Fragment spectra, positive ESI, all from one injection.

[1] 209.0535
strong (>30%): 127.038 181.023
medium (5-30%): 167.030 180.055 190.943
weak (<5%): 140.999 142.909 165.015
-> Ion formula probably C12H12ClO+. What was isolated is the M+2 isotope of that ion. RT = 5.7 min

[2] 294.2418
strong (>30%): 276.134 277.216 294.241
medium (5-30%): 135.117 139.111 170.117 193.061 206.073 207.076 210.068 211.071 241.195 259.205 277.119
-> The ion is C18H32NO2+. RT = 5.7 min

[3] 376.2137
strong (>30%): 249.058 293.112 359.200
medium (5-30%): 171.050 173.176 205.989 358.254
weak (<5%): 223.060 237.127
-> Ion formula probably C21H31ClN3O+. This scan alone may not settle the call. Some main peaks are unassigned, so the spectrum may be mixed. RT = 5.8 min

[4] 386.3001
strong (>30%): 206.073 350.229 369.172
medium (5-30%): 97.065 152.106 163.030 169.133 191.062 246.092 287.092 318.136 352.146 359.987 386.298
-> Small ions: 97.065 C6H9O+. RT = 5.8 min

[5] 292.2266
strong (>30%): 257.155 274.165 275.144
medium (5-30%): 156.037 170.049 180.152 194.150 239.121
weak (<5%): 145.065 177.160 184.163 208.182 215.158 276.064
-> Ion formula probably C18H30NO2+. Some main peaks are unassigned, so the spectrum may be mixed. RT = 5.9 min

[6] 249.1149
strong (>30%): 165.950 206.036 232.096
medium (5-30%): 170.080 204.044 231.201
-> The ion is C14H18ClN2+. This scan alone may not settle the call. Some main peaks are unassigned, so the spectrum may be mixed. RT = 6.0 min

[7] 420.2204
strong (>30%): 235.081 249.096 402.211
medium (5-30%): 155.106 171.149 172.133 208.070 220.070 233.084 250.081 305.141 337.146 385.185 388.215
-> Mass differences fit H2O to 402.211, H2O + NH3 to 385.185. RT = 6.1 min

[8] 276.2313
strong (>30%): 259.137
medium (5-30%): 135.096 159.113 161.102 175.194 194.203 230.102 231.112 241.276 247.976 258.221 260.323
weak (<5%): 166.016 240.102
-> Ion formula probably C18H30NO+. Some main peaks are unassigned, so the spectrum may be mixed. RT = 6.2 min

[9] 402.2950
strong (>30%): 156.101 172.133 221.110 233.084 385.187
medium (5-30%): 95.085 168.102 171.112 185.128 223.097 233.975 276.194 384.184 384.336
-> Small ions: 172.133 C9H18NO2+, 95.085 C7H11+. RT = 6.3 min

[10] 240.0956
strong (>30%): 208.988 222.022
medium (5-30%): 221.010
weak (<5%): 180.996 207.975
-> Ion formula probably C13H17ClNO+. What was isolated is the M+2 isotope of that ion. RT = 6.3 min

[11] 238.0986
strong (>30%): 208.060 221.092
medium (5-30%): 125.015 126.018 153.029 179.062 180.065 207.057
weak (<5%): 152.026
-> The ion is C13H17ClNO+. Some main peaks are unassigned, so the spectrum may be mixed. RT = 6.3 min

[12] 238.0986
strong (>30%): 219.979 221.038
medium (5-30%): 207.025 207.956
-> The ion is C13H17ClNO+. This scan alone may not settle the call. Some main peaks are unassigned, so the spectrum may be mixed. RT = 6.3 min

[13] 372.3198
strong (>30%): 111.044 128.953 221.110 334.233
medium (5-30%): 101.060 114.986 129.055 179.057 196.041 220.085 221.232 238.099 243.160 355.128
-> Small ions: 129.055 C6H9O3+, 111.044 C6H7O2+, 101.060 C5H9O2+. RT = 6.6 min

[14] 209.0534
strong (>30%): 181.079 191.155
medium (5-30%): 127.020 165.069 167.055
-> Ion formula probably C12H12ClO+. What was isolated is the M+2 isotope of that ion. RT = 6.7 min

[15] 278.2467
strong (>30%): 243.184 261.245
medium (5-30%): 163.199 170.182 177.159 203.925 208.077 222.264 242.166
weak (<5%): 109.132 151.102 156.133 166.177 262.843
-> Ion formula probably C18H32NO+. RT = 6.7 min.
Annotated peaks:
- 261.245: C18H31N+•

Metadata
Sample origin: Mus musculus
MS platform: LTQ Orbitrap Velos
This injection: time: 4 days; extract: MPLEx chloroform/methanol, lipid phase; method: LC-MS/MS lipidomics, positive mode, C18 150 mm; material: brain cortex; treatment: mock (PBS); strain: C57BL/6J
Data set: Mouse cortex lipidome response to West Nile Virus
